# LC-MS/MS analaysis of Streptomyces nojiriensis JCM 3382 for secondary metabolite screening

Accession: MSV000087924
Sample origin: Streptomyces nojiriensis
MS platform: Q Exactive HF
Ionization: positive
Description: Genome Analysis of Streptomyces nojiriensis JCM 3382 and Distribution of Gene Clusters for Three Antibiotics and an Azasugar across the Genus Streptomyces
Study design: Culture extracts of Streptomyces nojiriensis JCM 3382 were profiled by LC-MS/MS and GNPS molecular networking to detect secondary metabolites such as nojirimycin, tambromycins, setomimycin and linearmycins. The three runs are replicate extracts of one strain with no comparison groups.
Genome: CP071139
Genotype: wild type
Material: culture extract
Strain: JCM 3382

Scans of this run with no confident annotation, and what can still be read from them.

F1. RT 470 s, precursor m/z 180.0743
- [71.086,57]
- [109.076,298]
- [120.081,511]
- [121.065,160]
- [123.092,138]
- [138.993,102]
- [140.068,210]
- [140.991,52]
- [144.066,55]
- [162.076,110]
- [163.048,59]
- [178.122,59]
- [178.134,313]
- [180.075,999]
Mass differences fit NH3 to 163.048. Low-mass fragments fit 109.076 C6H9N2+.

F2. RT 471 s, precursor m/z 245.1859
- [62.983,65]
- [70.066,112] C4H8N+
- [72.082,265] C4H10N+
- [86.097,999] C5H12N+
- [87.100,56]
- [112.051,619]
- [113.054,38]
- [116.071,46] C5H10NO2+
- [118.087,41] C5H12NO2+
- [121.065,140] C8H9O+
- [132.102,62] C6H14NO2+
- [146.118,40]
- [148.061,52]
- [226.119,34]
Likely formula C12H24N2O3 ([M+H]+, ion C12H25N2O3+). Class: Carboxylic acids and derivatives. (p = 0.90).
Structure candidates for C12H24N2O3 [M+H]+, most likely first: H-Leu-Ile-OH, CCC(C)C(NC(=O)C(N)CC(C)C)C(=O)O: 0.14; Isoleucylisoleucine, CCC(C)C(N)C(=O)NC(C(=O)O)C(C)CC: 0.08; other: 0.78

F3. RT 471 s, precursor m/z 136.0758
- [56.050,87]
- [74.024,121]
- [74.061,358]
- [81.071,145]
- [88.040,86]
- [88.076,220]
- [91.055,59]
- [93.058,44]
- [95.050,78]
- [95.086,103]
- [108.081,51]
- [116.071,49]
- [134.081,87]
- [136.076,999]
Ion formula C8H10NO+; adduct and structure open. This scan alone may not settle the call.

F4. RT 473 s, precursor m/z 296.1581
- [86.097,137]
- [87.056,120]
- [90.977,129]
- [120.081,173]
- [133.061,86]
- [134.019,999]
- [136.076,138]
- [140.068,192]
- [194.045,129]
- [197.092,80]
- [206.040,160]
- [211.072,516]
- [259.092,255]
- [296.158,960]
Low-mass fragments fit 87.056 C3H7N2O+, 86.097 C5H12N+.

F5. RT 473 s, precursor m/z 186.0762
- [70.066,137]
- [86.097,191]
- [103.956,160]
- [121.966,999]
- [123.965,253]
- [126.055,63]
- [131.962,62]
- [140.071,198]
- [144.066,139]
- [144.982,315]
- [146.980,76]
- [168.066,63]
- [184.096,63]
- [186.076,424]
Ion formula probably C8H12NO4+. Much of the strong signal is not assigned to this ion.

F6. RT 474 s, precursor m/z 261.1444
- [70.066,162] C4H8N+
- [72.082,153] C4H10N+
- [84.045,95] C4H6NO+
- [86.097,999] C5H12N+
- [87.100,52]
- [101.071,51] C4H9N2O+
- [102.055,63] C4H8NO2+
- [116.071,56] C5H10NO2+
- [130.050,84] C5H8NO3+
- [132.102,245] C6H14NO2+
- [143.118,378] C7H15N2O+
- [148.061,115] C5H10NO4+
- [197.129,105] C10H17N2O2+ (CH2O2 + H2O lost)
- [244.117,51]
Likely gamma-Glutamylleucine, CC(C)CC(NC(=O)CCC(N)C(=O)O)C(=O)O or a close isomer (C11H20N2O5, [M+H]+). Class: Carboxylic acids and derivatives. (p = 0.74).
Structure candidates for C11H20N2O5 [M+H]+, most likely first: gamma-Glutamylleucine, CC(C)CC(NC(=O)CCC(N)C(=O)O)C(=O)O: 0.17; gamma-Glu-Ile, CCC(C)C(NC(=O)CCC(N)C(=O)O)C(=O)O: 0.17; other: 0.66

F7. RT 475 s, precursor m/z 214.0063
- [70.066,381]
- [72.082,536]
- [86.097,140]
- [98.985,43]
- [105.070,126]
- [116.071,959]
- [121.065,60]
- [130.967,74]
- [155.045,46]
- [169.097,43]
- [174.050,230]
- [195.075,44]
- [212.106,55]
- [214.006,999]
Unassigned.

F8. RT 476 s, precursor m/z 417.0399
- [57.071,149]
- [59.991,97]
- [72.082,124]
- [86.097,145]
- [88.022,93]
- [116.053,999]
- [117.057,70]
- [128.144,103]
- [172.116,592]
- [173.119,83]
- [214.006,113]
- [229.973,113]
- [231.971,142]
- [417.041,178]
Low-mass fragments fit 128.144 C8H18N+, 86.097 C5H12N+. Tentative formulas, best first: C13H18N2NaO8S2+, score 0.37.
